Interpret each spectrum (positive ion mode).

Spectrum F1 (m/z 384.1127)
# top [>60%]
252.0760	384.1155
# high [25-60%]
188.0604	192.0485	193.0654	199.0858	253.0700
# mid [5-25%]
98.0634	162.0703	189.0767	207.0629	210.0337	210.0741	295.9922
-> No formula scored well. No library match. RT = 1.1 min

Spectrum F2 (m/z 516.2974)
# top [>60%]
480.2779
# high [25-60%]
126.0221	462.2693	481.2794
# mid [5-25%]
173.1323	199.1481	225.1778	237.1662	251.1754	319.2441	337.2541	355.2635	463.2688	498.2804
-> Likely taurohyocholic acid, CC(CCC(=O)NCCS(=O)(=O)O)C1CCC2C3C(O)C(O)C4CC(O)CCC4(C)C3CCC12C or a close isomer (C26H45NO7S, [M+H]+). (p = 0.79). RT = 3.6 min.
Peak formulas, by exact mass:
  m/z 480.2779 C26H42NO5S+ (loss of 2 H2O)
  m/z 463.2688 C23H43O7S+ (loss of C3H3N)
  m/z 462.2693 C26H40NO4S+ (loss of 3 H2O)
  m/z 199.1481 C15H19+
  m/z 173.1323 C13H17+
  m/z 126.0221 C2H8NO3S+
Possible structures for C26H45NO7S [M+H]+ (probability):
  taurohyocholic acid, CC(CCC(=O)NCCS(=O)(=O)O)C1CCC2C3C(O)C(O)C4CC(O)CCC4(C)C3CCC12C: 0.32
  CC(CCC(=O)NCCS(=O)(=O)O)C1CCC2C3(O)CCC4CC(O)CCC4(C)C3CC(O)C12C: 0.06
  none of these: 0.62

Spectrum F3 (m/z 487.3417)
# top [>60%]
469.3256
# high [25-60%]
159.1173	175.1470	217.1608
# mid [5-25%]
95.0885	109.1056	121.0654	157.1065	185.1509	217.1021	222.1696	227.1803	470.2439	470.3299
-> Tentative composition C30H47O5+. Much of the strong signal is not assigned to this ion. RT = 4.2 min

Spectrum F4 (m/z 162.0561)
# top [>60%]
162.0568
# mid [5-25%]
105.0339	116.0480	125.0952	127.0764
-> Tentative composition C9H8NO2+. RT = 2.0 min

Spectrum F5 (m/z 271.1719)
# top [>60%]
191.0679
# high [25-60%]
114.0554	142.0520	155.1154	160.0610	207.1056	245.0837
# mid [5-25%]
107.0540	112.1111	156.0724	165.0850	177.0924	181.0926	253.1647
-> Low-mass fragments fit 112.1111 C7H14N+. No formula scored well. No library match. RT = 2.5 min

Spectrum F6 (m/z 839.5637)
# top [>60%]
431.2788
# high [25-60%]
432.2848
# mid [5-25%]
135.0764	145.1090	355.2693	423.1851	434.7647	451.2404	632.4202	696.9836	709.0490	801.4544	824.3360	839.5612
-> Tentative composition C48H80NaO10+. (p = 0.84). RT = 4.4 min.
Peak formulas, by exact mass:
  m/z 839.5612 C48H80NaO10+ precursor
  m/z 423.1851 C25H27O6+
  m/z 135.0764 C7H12NaO+

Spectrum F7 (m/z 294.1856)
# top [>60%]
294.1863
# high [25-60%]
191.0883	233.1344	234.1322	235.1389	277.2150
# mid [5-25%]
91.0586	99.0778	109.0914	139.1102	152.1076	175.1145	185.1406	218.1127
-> Tentative composition C20H24NO+. Much of the strong signal is not assigned to this ion. RT = 4.2 min

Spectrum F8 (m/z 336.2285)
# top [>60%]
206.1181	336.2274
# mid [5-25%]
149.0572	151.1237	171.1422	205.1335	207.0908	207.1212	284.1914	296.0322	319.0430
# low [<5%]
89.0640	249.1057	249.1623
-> Tentative formulas, best first: C18H30N3O3+, score 0.71. Top candidate: [M+H]+ of C18H29N3O3. Under C18H30N3O3+: peaks explained: 249.1623 C14H21N2O2+, 206.1181 C12H16NO2+, 205.1335 C12H17N2O+, 151.1237 C9H15N2+. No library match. RT = 2.0 min

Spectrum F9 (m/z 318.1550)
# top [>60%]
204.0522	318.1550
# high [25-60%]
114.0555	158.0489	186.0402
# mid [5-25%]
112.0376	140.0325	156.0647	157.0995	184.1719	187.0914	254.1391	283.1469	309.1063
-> Neutral losses: CH2O2 + H2O to 254.1391. No formula scored well. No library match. RT = 2.4 min

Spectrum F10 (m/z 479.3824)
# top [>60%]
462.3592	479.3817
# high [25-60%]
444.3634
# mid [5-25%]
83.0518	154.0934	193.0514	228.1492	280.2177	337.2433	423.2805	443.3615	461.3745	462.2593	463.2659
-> Neutral losses: NH3 to 462.3592, H2O to 461.3745, 2 H2O to 443.3615. No formula scored well. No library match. RT = 3.5 min

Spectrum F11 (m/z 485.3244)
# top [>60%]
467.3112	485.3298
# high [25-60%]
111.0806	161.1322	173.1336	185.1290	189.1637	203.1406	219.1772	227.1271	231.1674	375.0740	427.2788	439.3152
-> Tentative composition C30H45O5+. RT = 4.3 min

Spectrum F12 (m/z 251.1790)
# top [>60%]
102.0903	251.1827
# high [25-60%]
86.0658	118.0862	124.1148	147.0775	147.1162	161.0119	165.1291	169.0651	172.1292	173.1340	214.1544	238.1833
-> Neutral losses: C6H6 to 173.1340. Low-mass fragments fit 118.0862 C5H12NO2+. No formula scored well. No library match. RT = 3.2 min

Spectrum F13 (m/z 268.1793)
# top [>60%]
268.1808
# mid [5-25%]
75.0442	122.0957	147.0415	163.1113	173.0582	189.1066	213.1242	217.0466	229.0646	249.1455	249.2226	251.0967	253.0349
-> Low-mass fragments fit 75.0442 C3H7O2+. No formula scored well. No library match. RT = 3.6 min

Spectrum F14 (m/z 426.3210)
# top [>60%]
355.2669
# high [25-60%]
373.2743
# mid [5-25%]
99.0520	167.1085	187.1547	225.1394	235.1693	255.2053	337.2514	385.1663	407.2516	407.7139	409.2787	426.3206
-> [M+NH4]+ of C24H40O5; a weak lead is cholic acid, CC(CCC(=O)O)C1CCC2C3C(O)CC4CC(O)CCC4(C)C3CC(O)C12C or something close to it. (p = 0.55). RT = 4.3 min.
Peak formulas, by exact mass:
  m/z 426.3206 C24H44NO5+ precursor
  m/z 373.2743 C24H37O3+ (loss of 2 H2O + NH3)
  m/z 355.2669 C24H35O2+ (loss of H9NO3)
  m/z 337.2514 C24H33O+ (loss of H11NO4)
  m/z 235.1693 C15H23O2+ (loss of C9H21NO3)
  m/z 167.1085 C10H15O2+
Possible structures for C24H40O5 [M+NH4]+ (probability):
  cholic acid, CC(CCC(=O)O)C1CCC2C3C(O)CC4CC(O)CCC4(C)C3CC(O)C12C: 0.25
  Muricholic acid, CC(CCC(=O)O)C1CCC2C3C(O)C(O)C4CC(O)CCC4(C)C3CCC12C: 0.14
  none of these: 0.61

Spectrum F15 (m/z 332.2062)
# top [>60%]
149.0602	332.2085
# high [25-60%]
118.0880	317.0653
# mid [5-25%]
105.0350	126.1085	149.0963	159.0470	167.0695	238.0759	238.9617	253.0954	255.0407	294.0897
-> Low-mass fragments fit 118.0880 C5H12NO2+. No formula scored well. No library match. RT = 3.6 min

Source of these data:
Source given for the study: Homo sapiens
Mass spectrometer: maXis
Material: shirt swab
Time: Week 11
Method: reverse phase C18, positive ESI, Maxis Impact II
Study: Lululemon clothes study
